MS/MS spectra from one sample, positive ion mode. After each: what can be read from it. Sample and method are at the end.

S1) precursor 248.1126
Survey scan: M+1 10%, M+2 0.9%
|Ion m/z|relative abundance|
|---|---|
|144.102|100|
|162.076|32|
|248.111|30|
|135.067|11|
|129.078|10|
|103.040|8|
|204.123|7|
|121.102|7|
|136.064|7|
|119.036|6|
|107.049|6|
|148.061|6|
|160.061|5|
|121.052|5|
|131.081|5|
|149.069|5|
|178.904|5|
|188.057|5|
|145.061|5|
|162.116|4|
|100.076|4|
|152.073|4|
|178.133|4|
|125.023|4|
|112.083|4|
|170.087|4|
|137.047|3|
Tentatively Malonylcarnitine, C[N+](C)(C)CC(CC(=O)[O-])OC(=O)CC(=O)O (C10H17NO6, [M+H]+). Confidence 0.58. It comes off at 10.5 min. Energy setting: 15.
Annotated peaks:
- m/z 100.076 C5H10NO+
- m/z 103.040 C4H7O3+
- m/z 107.049 C7H7O+
- m/z 121.102 C9H13+
- m/z 144.102 C7H14NO2+
- m/z 148.061 C5H10NO4+
- m/z 160.061 C6H10NO4+ (loss of C4H8O2)
- m/z 162.076 C6H12NO4+ (loss of C4H6O2)
- m/z 188.057 C7H10NO5+ (loss of C3H8O)
- m/z 204.123 C9H18NO4+ (loss of CO2)
- m/z 248.111 precursor
Chance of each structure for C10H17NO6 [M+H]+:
- Malonylcarnitine, C[N+](C)(C)CC(CC(=O)[O-])OC(=O)CC(=O)O: 58%
- something else: 42%

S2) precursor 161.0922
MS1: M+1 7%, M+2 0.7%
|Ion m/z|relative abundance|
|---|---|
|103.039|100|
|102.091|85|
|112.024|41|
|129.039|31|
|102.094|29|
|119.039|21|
Best ion formula, uncertain: C6H13N2O3+. Confidence 0.51. It comes off at 10.5 min. Energy setting: 15.
Annotated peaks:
- m/z 102.091 C5H12NO+ (loss of CHNO2)
- m/z 103.039 C4H7O3+ (loss of C2H6N2)

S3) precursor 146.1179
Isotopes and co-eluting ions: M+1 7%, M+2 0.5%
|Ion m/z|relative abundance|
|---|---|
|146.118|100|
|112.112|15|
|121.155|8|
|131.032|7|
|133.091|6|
Best ion formula, uncertain: C7H16NO2+. A better scan would help confirm this. It comes off at 10.5 min. Energy setting: 15.

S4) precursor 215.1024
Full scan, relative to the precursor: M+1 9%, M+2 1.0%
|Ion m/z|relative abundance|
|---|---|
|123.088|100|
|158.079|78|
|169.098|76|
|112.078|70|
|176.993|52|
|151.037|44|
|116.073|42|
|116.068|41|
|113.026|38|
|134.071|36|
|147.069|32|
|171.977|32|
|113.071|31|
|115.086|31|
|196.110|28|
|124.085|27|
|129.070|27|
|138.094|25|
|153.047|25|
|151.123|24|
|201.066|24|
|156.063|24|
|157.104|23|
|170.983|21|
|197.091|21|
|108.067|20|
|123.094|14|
Best ion formula, uncertain: C9H15N2O4+. Much of the strong signal is not assigned to this ion. It comes off at 10.5 min. Energy setting: 15.

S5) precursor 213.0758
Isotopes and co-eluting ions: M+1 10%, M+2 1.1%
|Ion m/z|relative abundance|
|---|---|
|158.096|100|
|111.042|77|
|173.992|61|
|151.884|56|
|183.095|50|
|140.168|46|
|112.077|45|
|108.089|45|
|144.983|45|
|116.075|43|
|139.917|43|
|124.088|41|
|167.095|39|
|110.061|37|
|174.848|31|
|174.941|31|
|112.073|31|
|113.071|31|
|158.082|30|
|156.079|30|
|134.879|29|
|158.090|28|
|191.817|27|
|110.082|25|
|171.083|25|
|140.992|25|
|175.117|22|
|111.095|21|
Fragments with one fitting formula: 110.061 C6H8NO+. No confident formula. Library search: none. It comes off at 10.6 min. Energy setting: 15.

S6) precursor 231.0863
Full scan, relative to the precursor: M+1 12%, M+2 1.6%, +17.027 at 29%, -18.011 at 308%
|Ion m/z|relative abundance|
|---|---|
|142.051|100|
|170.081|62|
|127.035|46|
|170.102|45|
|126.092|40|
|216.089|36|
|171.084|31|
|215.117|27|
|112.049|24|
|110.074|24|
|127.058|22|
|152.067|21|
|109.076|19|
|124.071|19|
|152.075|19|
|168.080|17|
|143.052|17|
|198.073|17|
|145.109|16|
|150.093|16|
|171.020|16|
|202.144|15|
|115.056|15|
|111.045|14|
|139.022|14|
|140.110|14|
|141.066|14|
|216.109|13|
Best ion formula, uncertain: C10H15O6+. Another ion of the same compound would help confirm this. Much of the strong signal is not assigned to this ion. It comes off at 10.6 min. Energy setting: 15.

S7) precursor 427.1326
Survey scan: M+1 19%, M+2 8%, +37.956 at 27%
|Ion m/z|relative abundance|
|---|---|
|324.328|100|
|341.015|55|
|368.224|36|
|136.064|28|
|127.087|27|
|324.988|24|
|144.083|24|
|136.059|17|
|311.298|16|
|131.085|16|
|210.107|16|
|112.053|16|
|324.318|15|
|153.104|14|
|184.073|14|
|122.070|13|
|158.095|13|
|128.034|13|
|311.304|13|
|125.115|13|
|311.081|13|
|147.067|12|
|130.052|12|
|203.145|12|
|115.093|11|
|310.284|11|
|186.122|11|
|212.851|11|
Fragments with one fitting formula: 131.085 C10H11+, 128.034 C5H6NO3+. No confident formula. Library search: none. It comes off at 10.7 min. Energy setting: 15.

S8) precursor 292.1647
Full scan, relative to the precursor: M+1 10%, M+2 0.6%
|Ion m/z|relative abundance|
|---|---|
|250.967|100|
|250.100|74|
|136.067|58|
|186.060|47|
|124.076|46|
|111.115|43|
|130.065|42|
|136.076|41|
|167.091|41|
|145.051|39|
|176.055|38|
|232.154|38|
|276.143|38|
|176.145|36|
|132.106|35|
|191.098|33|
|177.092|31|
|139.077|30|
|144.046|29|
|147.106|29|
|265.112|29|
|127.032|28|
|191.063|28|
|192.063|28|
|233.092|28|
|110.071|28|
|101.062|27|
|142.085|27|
Losses from the precursor: C3H9N to 233.092. Fragments with one fitting formula: 136.076 C8H10NO+, 130.065 C9H8N+, 110.071 C5H8N3+. No confident formula. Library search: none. It comes off at 10.7 min. Energy setting: 15.

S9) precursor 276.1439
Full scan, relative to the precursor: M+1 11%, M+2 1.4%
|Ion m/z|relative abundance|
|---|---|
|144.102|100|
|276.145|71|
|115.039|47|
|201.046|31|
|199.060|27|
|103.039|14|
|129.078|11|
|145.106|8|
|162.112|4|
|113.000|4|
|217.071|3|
A weak lead: CAR 5:1;O2, C12H21NO6, [M+H]+. Confidence 0.57. It comes off at 10.7 min. Energy setting: 15.
Annotated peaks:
- m/z 103.039 C4H7O3+
- m/z 115.039 C5H7O3+
- m/z 144.102 C7H14NO2+
- m/z 199.060 C9H11O5+ (loss of C3H11NO)
- m/z 276.145 precursor

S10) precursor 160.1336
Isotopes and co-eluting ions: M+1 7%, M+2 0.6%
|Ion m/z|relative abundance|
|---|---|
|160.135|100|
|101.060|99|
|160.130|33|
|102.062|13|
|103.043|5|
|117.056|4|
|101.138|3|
Ion formula C8H18NO2+; adduct and structure open. A better scan would help confirm this. Confidence 0.91. It comes off at 10.7 min. Energy setting: 15.
Annotated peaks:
- m/z 101.060 C5H9O2+ (loss of C3H9N)
- m/z 160.135 precursor

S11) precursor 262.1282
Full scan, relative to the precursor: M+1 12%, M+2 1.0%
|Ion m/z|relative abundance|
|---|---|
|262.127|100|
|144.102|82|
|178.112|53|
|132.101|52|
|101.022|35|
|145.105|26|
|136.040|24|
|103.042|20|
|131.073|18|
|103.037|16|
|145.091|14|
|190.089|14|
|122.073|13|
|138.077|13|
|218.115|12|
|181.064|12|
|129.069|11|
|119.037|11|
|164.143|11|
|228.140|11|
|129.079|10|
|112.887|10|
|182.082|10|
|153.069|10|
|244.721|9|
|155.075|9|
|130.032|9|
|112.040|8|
Fragments with one fitting formula: 112.040 C5H6NO2+. No confident formula. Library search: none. It comes off at 10.7 min. Energy setting: 15.

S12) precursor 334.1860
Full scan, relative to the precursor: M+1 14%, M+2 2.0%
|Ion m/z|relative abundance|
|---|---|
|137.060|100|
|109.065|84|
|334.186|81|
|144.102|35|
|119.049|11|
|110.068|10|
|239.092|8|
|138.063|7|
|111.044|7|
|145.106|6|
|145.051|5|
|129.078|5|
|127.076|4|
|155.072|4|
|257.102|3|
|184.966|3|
A weak lead: CAR 8:1;O3, C15H27NO7, [M+H]+. Confidence 0.66. It comes off at 10.8 min. Energy setting: 15.
Annotated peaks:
- m/z 109.065 C7H9O+
- m/z 111.044 C6H7O2+
- m/z 119.049 C8H7O+
- m/z 137.060 C8H9O2+
- m/z 144.102 C7H14NO2+
- m/z 145.051 C6H9O4+
- m/z 239.092 C12H15O5+ (loss of C3H13NO2)
- m/z 334.186 precursor

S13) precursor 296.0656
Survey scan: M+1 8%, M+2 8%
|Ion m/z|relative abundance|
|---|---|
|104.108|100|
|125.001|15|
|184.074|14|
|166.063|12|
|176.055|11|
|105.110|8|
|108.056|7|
Tentatively Glycero-3-phosphocholine, C[N+](C)(C)CCOP(=O)([O-])OCC(O)CO (C8H20NO6P, [M+K]+). Likely class: Glycerophospholipids. Confidence 0.62. It comes off at 10.8 min. Energy setting: 15.
Annotated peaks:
- m/z 104.108 C5H14NO+
Chance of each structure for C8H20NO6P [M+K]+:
- Glycero-3-phosphocholine, C[N+](C)(C)CCOP(=O)([O-])OCC(O)CO: 62%
- something else: 38%

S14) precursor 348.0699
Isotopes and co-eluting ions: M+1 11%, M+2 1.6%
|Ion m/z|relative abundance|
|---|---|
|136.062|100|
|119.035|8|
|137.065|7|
Likely adenosine 5'-monophosphate, Nc1ncnc2c1ncn2C1OC(COP(=O)(O)O)C(O)C1O or a close isomer (C10H14N5O7P, [M+H]+). Confidence 0.84. It comes off at 10.9 min. Energy setting: 15.
Annotated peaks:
- m/z 119.035 C5H3N4+
- m/z 136.062 C5H6N5+
Chance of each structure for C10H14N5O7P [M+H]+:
- adenosine 5'-monophosphate, Nc1ncnc2c1ncn2C1OC(COP(=O)(O)O)C(O)C1O: 30%
- 3'-AMP, Nc1ncnc2c1ncn2C1OC(CO)C(OP(=O)(O)O)C1O: 5%
- 2'-Adenylic acid, Nc1ncnc2c1ncn2C1OC(CO)C(O)C1OP(=O)(O)O: 4%
- something else: 61%

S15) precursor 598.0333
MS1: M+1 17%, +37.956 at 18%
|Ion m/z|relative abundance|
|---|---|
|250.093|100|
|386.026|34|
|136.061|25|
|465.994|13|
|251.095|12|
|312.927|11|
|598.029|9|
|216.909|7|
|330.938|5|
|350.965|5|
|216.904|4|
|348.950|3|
Best ion formula, uncertain: C15H23KN5O14P2+. Confidence 0.61. It comes off at 10.9 min. Energy setting: 15.
Annotated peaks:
- m/z 136.061 C4H10NO4+
- m/z 465.994 C10H15KN5O10P2+
Chance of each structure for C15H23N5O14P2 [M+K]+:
- Adenosine 5'-diphosphoribose, Nc1ncnc2c1ncn2C1OC(COP(=O)(O)OP(=O)(O)OCC2OC(O)C(O)C2O)C(O)C1O: 10%
- something else: 90%

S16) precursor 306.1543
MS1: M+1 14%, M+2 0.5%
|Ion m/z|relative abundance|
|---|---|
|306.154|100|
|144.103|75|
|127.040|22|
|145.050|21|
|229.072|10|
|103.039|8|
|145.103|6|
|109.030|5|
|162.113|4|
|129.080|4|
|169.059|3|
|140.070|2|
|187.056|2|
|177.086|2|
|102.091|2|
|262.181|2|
A weak lead: CAR 6:1;O3, C13H23NO7, [M+H]+. Confidence 0.55. It comes off at 10.9 min. Energy setting: 15.
Annotated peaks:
- m/z 103.039 C4H7O3+
- m/z 127.040 C6H7O3+
- m/z 144.103 C7H14NO2+
- m/z 145.050 C6H9O4+
- m/z 162.113 C7H16NO3+
- m/z 229.072 C10H13O6+ (loss of C3H11NO)
- m/z 306.154 precursor

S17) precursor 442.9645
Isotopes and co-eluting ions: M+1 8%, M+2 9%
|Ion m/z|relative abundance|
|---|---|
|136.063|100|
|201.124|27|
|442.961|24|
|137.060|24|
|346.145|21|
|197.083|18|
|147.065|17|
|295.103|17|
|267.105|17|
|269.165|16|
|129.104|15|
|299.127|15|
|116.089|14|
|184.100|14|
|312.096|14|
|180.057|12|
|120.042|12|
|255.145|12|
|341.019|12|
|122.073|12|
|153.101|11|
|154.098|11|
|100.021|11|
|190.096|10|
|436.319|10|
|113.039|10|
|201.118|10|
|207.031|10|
Best ion formula, uncertain: C9H14KN2O12P2+. A better scan would help confirm this. It comes off at 11.0 min. Energy setting: 15.

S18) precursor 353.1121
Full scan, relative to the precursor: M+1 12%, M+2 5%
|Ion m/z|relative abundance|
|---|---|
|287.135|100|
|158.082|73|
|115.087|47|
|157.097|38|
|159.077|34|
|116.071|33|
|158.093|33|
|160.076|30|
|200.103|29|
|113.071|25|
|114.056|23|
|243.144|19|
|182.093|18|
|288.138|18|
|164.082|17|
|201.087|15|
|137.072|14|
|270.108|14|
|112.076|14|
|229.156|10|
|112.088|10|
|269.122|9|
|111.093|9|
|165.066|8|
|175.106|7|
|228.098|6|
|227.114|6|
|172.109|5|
Fragments with one fitting formula: 159.077 C6H11N2O3+, 137.072 C7H9N2O+, 116.071 C5H10NO2+, 115.087 C5H11N2O+, 114.056 C5H8NO2+, 113.071 C5H9N2O+, 111.093 C6H11N2+. Tentative formulas, best first: C11H21N4O7S+, score 0.32. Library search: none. It comes off at 11.0 min. Energy setting: 15.

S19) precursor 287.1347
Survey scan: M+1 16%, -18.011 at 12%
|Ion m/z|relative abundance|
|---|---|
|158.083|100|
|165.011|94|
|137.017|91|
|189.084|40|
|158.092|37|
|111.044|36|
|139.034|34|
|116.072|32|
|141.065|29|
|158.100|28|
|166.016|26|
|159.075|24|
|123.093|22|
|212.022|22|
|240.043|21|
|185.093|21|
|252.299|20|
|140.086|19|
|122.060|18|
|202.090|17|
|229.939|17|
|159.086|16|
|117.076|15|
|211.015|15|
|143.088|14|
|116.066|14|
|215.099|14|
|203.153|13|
Fragments with one fitting formula: 123.093 C7H11N2+. No confident formula. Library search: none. It comes off at 11.0 min. Energy setting: 15.

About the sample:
Mass spectrometer: Waters SYNAPT G2-S
